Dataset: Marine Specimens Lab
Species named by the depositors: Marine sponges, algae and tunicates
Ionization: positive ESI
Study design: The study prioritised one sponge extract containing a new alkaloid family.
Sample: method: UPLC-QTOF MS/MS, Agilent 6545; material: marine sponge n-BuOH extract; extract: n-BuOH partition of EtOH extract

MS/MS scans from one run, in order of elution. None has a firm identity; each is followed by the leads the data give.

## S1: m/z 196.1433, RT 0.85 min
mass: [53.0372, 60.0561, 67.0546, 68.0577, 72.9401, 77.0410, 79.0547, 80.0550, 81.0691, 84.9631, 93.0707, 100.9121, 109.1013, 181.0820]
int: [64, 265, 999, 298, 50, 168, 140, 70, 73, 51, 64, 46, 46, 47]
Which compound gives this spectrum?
Ion formula probably C10H18N3O+. This ion alone may not settle the call. Estimated probability 0.81.
Peak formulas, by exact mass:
  53.0372 = C4H5+
  67.0546 = C5H7+
  79.0547 = C6H7+
  81.0691 = C6H9+
  93.0707 = C7H9+
  109.1013 = C8H13+ (loss of C2H5N3O)

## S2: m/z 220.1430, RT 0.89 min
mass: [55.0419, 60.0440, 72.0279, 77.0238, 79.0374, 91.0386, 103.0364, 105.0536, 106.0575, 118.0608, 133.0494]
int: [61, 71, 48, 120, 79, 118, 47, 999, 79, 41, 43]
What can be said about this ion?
Small ions: 60.0440 C2H6NO+.

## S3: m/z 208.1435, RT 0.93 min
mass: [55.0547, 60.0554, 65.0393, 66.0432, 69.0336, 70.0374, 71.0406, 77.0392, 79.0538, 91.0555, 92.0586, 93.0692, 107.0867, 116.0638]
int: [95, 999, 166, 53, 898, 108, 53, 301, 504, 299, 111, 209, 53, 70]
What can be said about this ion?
Ion formula probably C11H18N3O+. Estimated probability 0.58.
Peak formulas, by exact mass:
  55.0547 = C4H7+
  65.0393 = C5H5+
  69.0336 = C4H5O+
  77.0392 = C6H5+
  79.0538 = C6H7+
  91.0555 = C7H7+
  93.0692 = C7H9+
  107.0867 = C8H11+

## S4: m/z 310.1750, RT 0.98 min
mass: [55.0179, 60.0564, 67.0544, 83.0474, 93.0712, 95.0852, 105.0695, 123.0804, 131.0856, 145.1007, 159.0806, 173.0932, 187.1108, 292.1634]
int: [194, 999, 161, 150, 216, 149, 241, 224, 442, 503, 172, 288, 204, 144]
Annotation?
Precursor loses H2O to 292.1634. Tentative formulas, best first: C15H24N3O4+ 0.86. If right, neutral C15H23N3O4, [M+H]+. Assuming C15H24N3O4+: peaks explained: 292.1634 C15H22N3O3+, 187.1108 C13H15O+, 173.0932 C7H13N2O3+, 159.0806 C11H11O+, 145.1007 C11H13+, 131.0856 C10H11+, 123.0804 C8H11O+, 105.0695 C8H9+, 95.0852 C7H11+, 93.0712 C7H9+, 67.0544 C5H7+, 55.0179 C3H3O+.

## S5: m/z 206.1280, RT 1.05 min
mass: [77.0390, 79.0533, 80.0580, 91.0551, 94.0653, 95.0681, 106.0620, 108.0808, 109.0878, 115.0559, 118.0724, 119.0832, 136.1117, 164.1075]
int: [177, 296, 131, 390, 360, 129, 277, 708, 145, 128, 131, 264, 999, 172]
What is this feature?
Small ions: 108.0808 C7H10N+, 94.0653 C6H8N+, 91.0551 C7H7+, 77.0390 C6H5+. Tentative formulas, best first: C11H16N3O+ 0.42.

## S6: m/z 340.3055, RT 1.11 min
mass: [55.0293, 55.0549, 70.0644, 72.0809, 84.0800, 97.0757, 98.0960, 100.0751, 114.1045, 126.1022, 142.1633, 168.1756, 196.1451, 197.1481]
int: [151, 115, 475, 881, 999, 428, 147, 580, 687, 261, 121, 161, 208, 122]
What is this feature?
Small ions: 168.1756 C11H22N+, 98.0960 C6H12N+, 84.0800 C5H10N+, 72.0809 C4H10N+, 70.0644 C4H8N+, 55.0549 C4H7+, 55.0293 C2H3N2+. Tentative formulas, best first: C18H38N5O+ 0.14.

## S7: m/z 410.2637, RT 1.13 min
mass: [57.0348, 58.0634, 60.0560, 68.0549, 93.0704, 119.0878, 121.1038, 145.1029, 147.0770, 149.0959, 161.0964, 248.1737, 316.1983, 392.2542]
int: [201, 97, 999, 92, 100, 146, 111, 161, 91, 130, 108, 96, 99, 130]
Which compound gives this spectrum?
Precursor loses H2O to 392.2542. Small ions: 93.0704 C7H9+, 57.0348 C3H5O+. Tentative formulas, best first: C21H36N3O5+ 0.36.

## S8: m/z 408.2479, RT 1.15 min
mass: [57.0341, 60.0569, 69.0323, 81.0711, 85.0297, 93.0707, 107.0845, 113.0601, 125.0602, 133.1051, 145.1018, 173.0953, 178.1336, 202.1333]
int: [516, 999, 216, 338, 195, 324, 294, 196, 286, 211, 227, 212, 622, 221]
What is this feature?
Ion formula probably C21H34N3O5+. Estimated probability 0.57.
Structure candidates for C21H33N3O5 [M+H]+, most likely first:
  CC12CCC3C(CC(O[N+](=O)[O-])C4CC(=NOCCN)CCC43C)C1CCC2=O (37%)
  not listed (63%)
Peak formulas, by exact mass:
  57.0341 = C3H5O+
  81.0711 = C6H9+
  85.0297 = C4H5O2+
  93.0707 = C7H9+
  107.0845 = C8H11+
  113.0601 = C6H9O2+
  125.0602 = C7H9O2+
  145.1018 = C11H13+
  173.0953 = C12H13O+
  178.1336 = C10H16N3+
  202.1333 = C12H16N3+

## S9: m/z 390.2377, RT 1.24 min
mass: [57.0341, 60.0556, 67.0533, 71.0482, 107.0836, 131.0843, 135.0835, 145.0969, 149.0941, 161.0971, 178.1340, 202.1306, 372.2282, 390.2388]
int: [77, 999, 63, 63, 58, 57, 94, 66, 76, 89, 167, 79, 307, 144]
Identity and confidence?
Ion formula probably C21H32N3O4+. Estimated probability 0.54.
Peak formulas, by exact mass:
  57.0341 = C3H5O+
  67.0533 = C5H7+
  71.0482 = C4H7O+
  131.0843 = C10H11+
  145.0969 = C6H13N2O2+
  161.0971 = C11H13O+
  178.1340 = C10H16N3+
  372.2282 = C21H30N3O3+ (loss of H2O)
  390.2388 = C21H32N3O4+ (precursor)

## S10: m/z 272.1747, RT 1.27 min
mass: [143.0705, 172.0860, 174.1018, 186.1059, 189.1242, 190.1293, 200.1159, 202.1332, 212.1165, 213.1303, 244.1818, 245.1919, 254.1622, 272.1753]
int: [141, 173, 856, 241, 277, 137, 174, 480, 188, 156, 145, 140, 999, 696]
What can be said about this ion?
Ion formula probably C16H22N3O+. Estimated probability 0.57.
Peak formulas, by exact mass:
  172.0860 = C10H10N3+
  174.1018 = C10H12N3+ (loss of C6H10O)
  202.1332 = C12H16N3+ (loss of C4H6O)
  212.1165 = C13H14N3+ (loss of C3H8O)
  244.1818 = C15H22N3+ (loss of CO)
  272.1753 = C16H22N3O+ (precursor)

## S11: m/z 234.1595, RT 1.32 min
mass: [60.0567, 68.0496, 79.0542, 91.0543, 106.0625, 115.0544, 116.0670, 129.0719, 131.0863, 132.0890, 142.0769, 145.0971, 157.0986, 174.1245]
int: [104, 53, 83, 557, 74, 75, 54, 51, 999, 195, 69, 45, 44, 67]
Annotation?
Ion formula probably C13H20N3O+. Estimated probability 0.54.
Peak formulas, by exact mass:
  68.0496 = C4H6N+
  79.0542 = C6H7+
  91.0543 = C7H7+
  115.0544 = C9H7+
  131.0863 = C10H11+

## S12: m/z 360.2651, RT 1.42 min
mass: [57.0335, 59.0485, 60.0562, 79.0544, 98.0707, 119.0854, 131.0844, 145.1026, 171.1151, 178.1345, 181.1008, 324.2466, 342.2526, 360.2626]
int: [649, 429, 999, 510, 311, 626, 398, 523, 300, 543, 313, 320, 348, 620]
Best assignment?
Precursor loses 2 H2O to 324.2466. Small ions: 119.0854 C9H11+, 79.0544 C6H7+, 59.0485 C3H7O+, 57.0335 C3H5O+. Tentative formulas, best first: C19H39NO3P+ 0.29.

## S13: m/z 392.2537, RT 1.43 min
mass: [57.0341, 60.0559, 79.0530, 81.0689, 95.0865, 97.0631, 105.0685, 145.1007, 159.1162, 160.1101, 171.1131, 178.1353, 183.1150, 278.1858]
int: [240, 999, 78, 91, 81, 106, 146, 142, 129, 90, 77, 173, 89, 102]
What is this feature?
Tentative formulas, best first: C21H34N3O4+ 0.53. If right, neutral C21H33N3O4, [M+H]+. Assuming C21H34N3O4+: peaks explained: 278.1858 C15H24N3O2+, 183.1150 C14H15+, 171.1131 C8H15N2O2+, 159.1162 C12H15+, 145.1007 C11H13+, 105.0685 C8H9+, 95.0865 C7H11+, 81.0689 C6H9+, 79.0530 C6H7+, 57.0341 C3H5O+.

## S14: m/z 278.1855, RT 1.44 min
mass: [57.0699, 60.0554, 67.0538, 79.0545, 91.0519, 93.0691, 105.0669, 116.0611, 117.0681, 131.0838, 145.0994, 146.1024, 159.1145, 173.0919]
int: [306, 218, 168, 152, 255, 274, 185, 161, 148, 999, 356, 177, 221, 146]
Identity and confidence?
Small ions: 79.0545 C6H7+, 57.0699 C4H9+.

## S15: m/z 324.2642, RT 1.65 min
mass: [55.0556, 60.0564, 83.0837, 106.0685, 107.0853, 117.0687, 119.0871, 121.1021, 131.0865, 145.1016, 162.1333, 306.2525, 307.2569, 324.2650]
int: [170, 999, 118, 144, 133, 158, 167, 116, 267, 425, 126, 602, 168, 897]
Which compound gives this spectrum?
Precursor loses H2O to 306.2525. Tentative formulas, best first: C18H34N3O2+ 0.64. If right, neutral C18H33N3O2, [M+H]+. Assuming C18H34N3O2+: fragment formulas: 306.2525 C18H32N3O+, 145.1016 C11H13+, 131.0865 C10H11+, 121.1021 C9H13+, 117.0687 C9H9+, 107.0853 C8H11+, 55.0556 C4H7+.

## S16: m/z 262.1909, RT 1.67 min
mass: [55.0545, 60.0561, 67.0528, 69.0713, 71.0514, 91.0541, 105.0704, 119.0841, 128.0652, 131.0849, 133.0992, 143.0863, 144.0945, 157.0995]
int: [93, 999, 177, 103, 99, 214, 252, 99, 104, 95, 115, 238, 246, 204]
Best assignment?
Small ions: 143.0863 C11H11+, 105.0704 C8H9+, 91.0541 C7H7+, 55.0545 C4H7+. Tentative formulas, best first: C15H24N3O+ 0.39.

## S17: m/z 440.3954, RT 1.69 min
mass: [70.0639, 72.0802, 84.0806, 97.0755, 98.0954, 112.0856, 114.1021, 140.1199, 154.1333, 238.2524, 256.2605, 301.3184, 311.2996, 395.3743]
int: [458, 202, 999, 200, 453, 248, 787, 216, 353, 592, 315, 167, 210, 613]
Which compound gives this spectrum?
Precursor loses CH3NO to 395.3743. Small ions: 98.0954 C6H12N+, 84.0806 C5H10N+, 72.0802 C4H10N+, 70.0639 C4H8N+.

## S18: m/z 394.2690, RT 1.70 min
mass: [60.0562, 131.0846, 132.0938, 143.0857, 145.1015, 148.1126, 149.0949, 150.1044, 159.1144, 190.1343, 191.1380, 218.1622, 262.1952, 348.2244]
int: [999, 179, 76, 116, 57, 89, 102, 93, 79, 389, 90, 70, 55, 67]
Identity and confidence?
Small ions: 148.1126 C10H14N+, 145.1015 C11H13+, 143.0857 C11H11+. Tentative formulas, best first: C21H36N3O4+ 0.27.

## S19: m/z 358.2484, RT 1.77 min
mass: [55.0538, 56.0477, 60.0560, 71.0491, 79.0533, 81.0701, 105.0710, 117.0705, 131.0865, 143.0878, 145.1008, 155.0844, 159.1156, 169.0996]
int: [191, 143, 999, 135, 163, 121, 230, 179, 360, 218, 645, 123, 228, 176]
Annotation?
Small ions: 117.0705 C9H9+, 81.0701 C6H9+, 55.0538 C4H7+. Tentative formulas, best first: C21H32N3O2+ 0.19.

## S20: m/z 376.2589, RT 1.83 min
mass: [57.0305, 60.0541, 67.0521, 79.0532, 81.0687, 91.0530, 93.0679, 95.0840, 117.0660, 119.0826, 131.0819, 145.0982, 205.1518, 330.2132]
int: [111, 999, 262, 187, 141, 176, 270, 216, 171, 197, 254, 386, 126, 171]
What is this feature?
Tentative formulas, best first: C21H34N3O3+ 0.25.

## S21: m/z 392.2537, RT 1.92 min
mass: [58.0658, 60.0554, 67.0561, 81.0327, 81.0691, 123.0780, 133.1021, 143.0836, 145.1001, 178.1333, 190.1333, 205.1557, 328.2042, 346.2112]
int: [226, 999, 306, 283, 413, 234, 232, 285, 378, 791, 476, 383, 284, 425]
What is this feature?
Precursor loses C2H6O to 346.2112. Small ions: 58.0658 C3H8N+. Tentative formulas, best first: C21H34N3O4+ 0.24.

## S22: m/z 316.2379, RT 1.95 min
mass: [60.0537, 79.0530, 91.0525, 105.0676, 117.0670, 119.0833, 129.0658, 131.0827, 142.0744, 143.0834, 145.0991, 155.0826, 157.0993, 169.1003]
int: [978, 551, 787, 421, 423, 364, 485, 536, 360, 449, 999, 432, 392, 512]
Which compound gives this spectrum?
No annotation.

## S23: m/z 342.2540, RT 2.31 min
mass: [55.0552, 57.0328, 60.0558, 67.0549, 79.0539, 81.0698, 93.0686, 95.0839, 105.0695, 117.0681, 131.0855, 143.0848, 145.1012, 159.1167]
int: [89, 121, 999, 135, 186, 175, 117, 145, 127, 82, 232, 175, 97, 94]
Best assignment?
Small ions: 159.1167 C12H15+, 145.1012 C11H13+, 131.0855 C10H11+, 81.0698 C6H9+, 67.0549 C5H7+, 57.0328 C3H5O+, 55.0552 C4H7+.

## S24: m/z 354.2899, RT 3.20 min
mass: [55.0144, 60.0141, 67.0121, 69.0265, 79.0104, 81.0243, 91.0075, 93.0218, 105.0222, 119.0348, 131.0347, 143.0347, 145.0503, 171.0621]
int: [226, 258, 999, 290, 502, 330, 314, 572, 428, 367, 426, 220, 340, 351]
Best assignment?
No confident match or formula.

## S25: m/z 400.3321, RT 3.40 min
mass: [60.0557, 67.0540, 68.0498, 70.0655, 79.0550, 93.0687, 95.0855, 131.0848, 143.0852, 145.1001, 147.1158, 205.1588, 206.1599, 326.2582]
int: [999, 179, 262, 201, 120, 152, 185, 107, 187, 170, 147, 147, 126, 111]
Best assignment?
Small ions: 95.0855 C7H11+, 79.0550 C6H7+, 70.0655 C4H8N+, 68.0498 C4H6N+, 67.0540 C5H7+. Tentative formulas, best first: C25H42N3O+ 0.20.

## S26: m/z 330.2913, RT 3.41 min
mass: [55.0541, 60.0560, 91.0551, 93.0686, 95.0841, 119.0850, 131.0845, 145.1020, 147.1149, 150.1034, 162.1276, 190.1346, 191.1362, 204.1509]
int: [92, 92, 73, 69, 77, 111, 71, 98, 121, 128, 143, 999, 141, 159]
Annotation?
Small ions: 162.1276 C11H16N+, 145.1020 C11H13+, 91.0551 C7H7+, 55.0541 C4H7+.

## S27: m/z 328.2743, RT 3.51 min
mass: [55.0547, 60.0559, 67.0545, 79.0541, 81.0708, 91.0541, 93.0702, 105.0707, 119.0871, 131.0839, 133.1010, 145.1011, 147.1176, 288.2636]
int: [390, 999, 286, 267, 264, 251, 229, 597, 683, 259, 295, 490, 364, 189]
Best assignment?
Ion formula probably C21H34N3+. Estimated probability 0.52.
Peak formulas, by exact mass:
  55.0547 = C4H7+
  67.0545 = C5H7+
  79.0541 = C6H7+
  81.0708 = C6H9+
  91.0541 = C7H7+
  93.0702 = C7H9+
  105.0707 = C8H9+
  131.0839 = C10H11+
  133.1010 = C10H13+
  145.1011 = C11H13+
  147.1176 = C11H15+

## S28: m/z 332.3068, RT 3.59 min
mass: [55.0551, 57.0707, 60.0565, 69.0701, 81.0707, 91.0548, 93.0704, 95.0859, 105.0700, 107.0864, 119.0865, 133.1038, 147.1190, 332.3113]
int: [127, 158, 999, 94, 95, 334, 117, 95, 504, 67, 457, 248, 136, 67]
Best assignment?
Small ions: 107.0864 C8H11+, 105.0700 C8H9+, 95.0859 C7H11+, 93.0704 C7H9+, 91.0548 C7H7+, 81.0707 C6H9+, 69.0701 C5H9+, 57.0707 C4H9+, 55.0551 C4H7+.

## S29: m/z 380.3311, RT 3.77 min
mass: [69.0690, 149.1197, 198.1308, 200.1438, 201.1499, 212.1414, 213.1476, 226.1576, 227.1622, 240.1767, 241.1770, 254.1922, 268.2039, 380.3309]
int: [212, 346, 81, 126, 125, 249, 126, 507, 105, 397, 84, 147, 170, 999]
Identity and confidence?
Small ions: 69.0690 C5H9+.
